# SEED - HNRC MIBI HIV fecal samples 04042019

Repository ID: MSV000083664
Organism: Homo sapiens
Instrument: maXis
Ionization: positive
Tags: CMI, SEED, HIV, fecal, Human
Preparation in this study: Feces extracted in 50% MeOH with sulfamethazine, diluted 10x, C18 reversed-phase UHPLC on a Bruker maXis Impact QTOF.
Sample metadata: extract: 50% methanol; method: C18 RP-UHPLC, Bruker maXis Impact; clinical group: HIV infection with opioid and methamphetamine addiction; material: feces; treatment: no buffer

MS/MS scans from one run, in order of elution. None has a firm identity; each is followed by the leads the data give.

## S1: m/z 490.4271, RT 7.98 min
{"peakList": [[107.085, 34], [128.951, 31], [137.099, 56], [149.094, 35], [165.093, 1000, "C10H13O2+"], [166.096, 74], [322.346, 69], [323.355, 29], [340.356, 44]]}
Ion formula C31H56NO3+; adduct and structure open. A better scan would help confirm this.
Structure candidates for C31H52O3 [M+NH4]+, most likely first: alpha-TOCHOPHERYL ACETATE, CC(=O)Oc1c(C)c(C)c2c(c1C)CCC(C)(CCCC(C)CCCC(C)CCCC(C)C)O2 0.31; none of these 0.69

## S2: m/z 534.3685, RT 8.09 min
{"peakList": [[109.102, 49, "C8H13+"], [120.968, 894], [135.118, 70, "C10H15+"], [142.026, 128], [164.010, 1000, "C2H8NNaO4P+"], [311.219, 57], [369.354, 49], [534.363, 65]]}
Likely formula C29H54NO4P ([M+Na]+, ion C29H54NNaO4P+). Class: Steroids and steroid derivatives.
Structure candidates for C29H54NO4P [M+Na]+, most likely first: CC(C)CCCC(C)C1CCC2C3CCC4CC(OP(=O)(O)OCCN)CCC4(C)C3CCC12C (in silico) 0.21; none of these 0.79

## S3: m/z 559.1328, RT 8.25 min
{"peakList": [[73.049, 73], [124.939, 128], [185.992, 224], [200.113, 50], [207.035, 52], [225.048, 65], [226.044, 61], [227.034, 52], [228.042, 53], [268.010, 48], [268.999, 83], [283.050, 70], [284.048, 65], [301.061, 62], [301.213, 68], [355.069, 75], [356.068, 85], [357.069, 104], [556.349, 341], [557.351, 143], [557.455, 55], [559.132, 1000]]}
Reads as siloxane background ion. A better scan would help confirm this.

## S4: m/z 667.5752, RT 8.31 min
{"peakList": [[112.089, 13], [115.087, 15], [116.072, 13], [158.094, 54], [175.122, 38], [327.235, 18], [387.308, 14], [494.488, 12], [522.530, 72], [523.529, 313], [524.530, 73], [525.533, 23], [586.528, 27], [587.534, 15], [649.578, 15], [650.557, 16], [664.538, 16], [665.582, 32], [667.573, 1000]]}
Reads as inorganic or metal-containing ion.

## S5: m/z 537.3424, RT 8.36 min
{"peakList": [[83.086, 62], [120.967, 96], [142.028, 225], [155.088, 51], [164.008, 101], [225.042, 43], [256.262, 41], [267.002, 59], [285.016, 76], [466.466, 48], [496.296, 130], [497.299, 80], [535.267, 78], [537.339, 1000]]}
By mass alone: 155.088 C12H11+, 83.086 C6H11+.

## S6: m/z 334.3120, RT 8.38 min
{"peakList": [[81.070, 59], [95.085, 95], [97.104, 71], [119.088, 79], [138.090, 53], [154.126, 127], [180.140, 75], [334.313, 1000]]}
Ion formula C22H40NO+; adduct and structure open. A better scan would help confirm this.

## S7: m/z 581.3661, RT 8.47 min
{"peakList": [[113.079, 43], [161.134, 67, "C12H17+"], [247.176, 37], [299.140, 51], [309.211, 38, "C18H29O4+"], [309.256, 106], [310.262, 49], [315.228, 58], [337.255, 56], [355.262, 199, "C22H36NaO2+"], [397.371, 192, "C25H49O3+ (C5H5NaO6 lost)"], [398.377, 39], [448.137, 35], [558.027, 40], [565.532, 41], [581.367, 1000, "precursor"]]}
Likely formula C30H54O9 ([M+Na]+, ion C30H54NaO9+). Another ion of the same compound would help confirm this.

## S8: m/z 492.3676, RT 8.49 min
{"peakList": [[112.039, 40, "C3H7NNaO2+"], [292.190, 453, "C15H27NNaO3+"], [293.193, 116], [403.318, 30], [409.129, 37], [421.330, 99, "C24H46NaO4+ (C3H5NO lost)"], [422.337, 53], [492.367, 1000, "precursor"]]}
Likely formula C27H51NO5 ([M+Na]+, ion C27H51NNaO5+). Class: Carboxylic acids and derivatives.

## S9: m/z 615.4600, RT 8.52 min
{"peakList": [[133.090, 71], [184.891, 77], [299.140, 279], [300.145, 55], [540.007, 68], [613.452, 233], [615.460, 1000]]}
Tentative composition C36H64NaO6+. A better scan would help confirm this.

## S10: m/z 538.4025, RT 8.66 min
{"peakList": [[109.103, 76, "C8H13+"], [121.062, 104], [133.101, 83, "C10H13+"], [142.028, 1000, "C2H9NO4P+"], [143.031, 108], [145.101, 76], [147.118, 345, "C11H15+"], [159.119, 96, "C12H15+"], [161.133, 93, "C12H17+"], [162.138, 98], [189.164, 135], [203.179, 82], [243.215, 113, "C18H27+"], [282.282, 96, "C18H36NO+"], [283.286, 84], [355.075, 81], [397.384, 449, "C29H49+ (C2H8NO4P lost)"], [398.386, 159], [536.414, 114]]}
Likely formula C31H56NO4P ([M+H]+, ion C31H57NO4P+). Class: Steroids and steroid derivatives.
Structure candidates for C31H56NO4P [M+H]+, most likely first: CCC(CCC(C)C1CCC2C3CC=C4CC(OP(=O)(O)OCCN)CCC4(C)C3CCC12C)C(C)C 0.30; none of these 0.70

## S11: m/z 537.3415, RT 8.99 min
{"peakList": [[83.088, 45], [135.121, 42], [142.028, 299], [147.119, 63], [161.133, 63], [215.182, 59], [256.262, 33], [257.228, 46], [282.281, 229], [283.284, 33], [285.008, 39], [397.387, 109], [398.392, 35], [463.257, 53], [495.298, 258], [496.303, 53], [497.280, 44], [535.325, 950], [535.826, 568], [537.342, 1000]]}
Tentative composition C28H50NaO8+. Another ion of the same compound would help confirm this.

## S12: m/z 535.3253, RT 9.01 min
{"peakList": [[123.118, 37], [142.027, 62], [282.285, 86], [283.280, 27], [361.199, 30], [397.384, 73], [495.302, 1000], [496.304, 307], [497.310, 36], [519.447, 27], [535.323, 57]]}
Candidate ion formulas, none certain: C28H48NaO8+, score 0.16.

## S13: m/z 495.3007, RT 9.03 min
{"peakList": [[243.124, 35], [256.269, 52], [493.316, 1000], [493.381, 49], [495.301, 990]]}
Tentative composition C33H39N2O2+. A better scan would help confirm this.

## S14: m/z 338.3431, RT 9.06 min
{"peakList": [[69.072, 359], [81.071, 396, "C6H9+"], [83.087, 891, "C6H11+"], [93.072, 348, "C7H9+"], [95.087, 838, "C7H11+"], [97.065, 444, "C6H9O+"], [97.103, 818, "C7H13+"], [100.078, 600, "C5H10NO+"], [107.087, 428, "C8H11+"], [109.103, 591, "C8H13+"], [111.081, 472, "C7H11O+"], [111.118, 330, "C8H15+"], [114.092, 350, "C6H12NO+"], [121.103, 872, "C9H13+"], [125.097, 446, "C8H13O+"], [135.118, 1000, "C10H15+"], [139.113, 437, "C9H15O+ (C13H29N lost)"], [149.135, 583, "C11H17+ (C11H27NO lost)"], [153.129, 331, "C10H17O+ (C12H27N lost)"], [163.150, 391, "C12H19+ (C10H25NO lost)"], [303.308, 346, "C22H39+ (H2O + NH3 lost)"], [338.343, 528, "precursor"]]}
Likely formula C22H43NO ([M+H]+, ion C22H44NO+). Class: Fatty Acyls.

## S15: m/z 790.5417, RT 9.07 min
{"peakList": [[117.091, 13, "C6H13O2+"], [142.940, 28], [164.922, 38], [168.109, 13], [184.073, 14], [254.213, 15, "C15H28NO2+"], [360.324, 29], [369.358, 13, "C27H45+"], [375.296, 13], [455.350, 14], [790.545, 1000, "precursor"]]}
Tentative composition C45H77NO8P+.
Structure candidates for C45H76NO8P [M+H]+, most likely first: CCC=CCC=CCC=CCC=CCCCCC(=O)OCC(O)COP(=O)(O)OCCNC(=O)CCCCCCCCC=CCC=CCC=CCCCCC 0.16; none of these 0.84

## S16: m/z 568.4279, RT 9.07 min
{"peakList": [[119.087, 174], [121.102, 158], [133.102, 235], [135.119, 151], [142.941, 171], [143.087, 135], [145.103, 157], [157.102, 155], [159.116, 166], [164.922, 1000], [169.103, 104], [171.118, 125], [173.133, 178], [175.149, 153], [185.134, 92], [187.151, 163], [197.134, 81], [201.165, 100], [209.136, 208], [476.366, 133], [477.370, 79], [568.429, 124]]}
By mass alone: 169.103 C13H13+, 145.103 C11H13+, 143.087 C11H11+, 135.119 C10H15+, 119.087 C9H11+.

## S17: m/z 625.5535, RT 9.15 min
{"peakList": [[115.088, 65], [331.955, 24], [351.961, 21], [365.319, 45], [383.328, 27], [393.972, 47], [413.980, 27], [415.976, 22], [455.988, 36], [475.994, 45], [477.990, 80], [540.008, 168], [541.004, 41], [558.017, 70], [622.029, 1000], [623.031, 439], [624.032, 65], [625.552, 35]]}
Ion formula C37H73N2O5+; adduct and structure open. Much of the strong signal is not assigned to this ion.

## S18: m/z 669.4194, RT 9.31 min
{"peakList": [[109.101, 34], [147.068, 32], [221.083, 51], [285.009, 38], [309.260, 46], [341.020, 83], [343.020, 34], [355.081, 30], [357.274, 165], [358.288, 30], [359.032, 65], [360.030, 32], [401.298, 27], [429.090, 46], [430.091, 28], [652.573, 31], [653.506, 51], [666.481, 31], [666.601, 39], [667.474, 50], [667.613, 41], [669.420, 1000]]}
Tentative composition C34H62NaO11+. Another ion of the same compound would help confirm this.

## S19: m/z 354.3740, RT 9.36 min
{"peakList": [[88.078, 64, "C4H10NO+"], [284.295, 498, "C18H38NO+ (C5H10 lost)"], [285.298, 112], [286.301, 36], [354.375, 1000, "precursor"]]}
Likely amylamine-C18:0, CCCCCCCCCCCCCCCCCC(=O)NCCCCC or a close isomer (C23H47NO, [M+H]+). Class: Fatty Acyls.
Structure candidates for C23H47NO [M+H]+, most likely first: amylamine-C18:0, CCCCCCCCCCCCCCCCCC(=O)NCCCCC 0.40; N-(3-methylbutyl)octadecanamide, CCCCCCCCCCCCCCCCCC(=O)NCCC(C)C 0.11; none of these 0.49

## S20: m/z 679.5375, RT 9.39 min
{"peakList": [[95.085, 25], [142.941, 48], [245.228, 21], [256.267, 28], [262.256, 100, "C18H32N+"], [280.264, 104, "C18H34NO+"], [281.267, 20], [298.275, 87, "C18H36NO2+"], [308.294, 21], [312.294, 53, "C19H38NO2+"], [326.309, 54, "C20H40NO2+"], [518.530, 29], [520.514, 43, "C34H66NO2+ (C2H10NO5P lost)"], [536.541, 1000], [537.544, 435], [538.521, 700, "C34H68NO3+ (C2H8NO4P lost)"], [539.524, 306], [540.526, 51], [646.615, 60], [664.624, 118], [665.627, 71], [676.477, 21]]}
Tentatively the lipid PE-Cer 34:0;O3 (C36H75N2O7P, [M+H]+). A better scan would help confirm this.

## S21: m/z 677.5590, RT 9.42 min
{"peakList": [[142.940, 69], [262.253, 52, "C18H32N+"], [280.266, 61, "C18H34NO+"], [294.281, 26], [298.276, 36], [308.294, 24], [312.296, 58], [326.307, 48, "C20H40NO2+"], [357.279, 76], [358.289, 31], [518.527, 33], [520.505, 35], [536.540, 1000], [537.544, 408], [538.521, 682], [539.523, 274], [540.524, 30], [646.609, 51], [664.621, 95], [674.556, 24], [675.451, 24], [675.517, 28]]}
Likely the lipid PE-Cer 35:0;O2 (C37H77N2O6P, [M+H]+).

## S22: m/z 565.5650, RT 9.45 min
{"peakList": [[142.940, 34], [281.297, 184, "C18H37N2+"], [282.281, 991, "C18H36NO+"], [283.284, 221], [284.289, 23], [299.306, 209, "C18H39N2O+"], [300.314, 51], [309.329, 146, "C20H41N2+"], [310.313, 1000, "C20H40NO+"], [311.315, 234], [312.322, 25], [327.338, 217, "C20H43N2O+"], [328.341, 56], [565.569, 119, "precursor"]]}
Likely N-[2-(hexadecanoylamino)ethyl]octadecanamide, CCCCCCCCCCCCCCCCCC(=O)NCCNC(=O)CCCCCCCCCCCCCCC or a close isomer (C36H72N2O2, [M+H]+). Class: Fatty Acyls.
Structure candidates for C36H72N2O2 [M+H]+, most likely first: N-[2-(hexadecanoylamino)ethyl]octadecanamide, CCCCCCCCCCCCCCCCCC(=O)NCCNC(=O)CCCCCCCCCCCCCCC 0.73; none of these 0.27
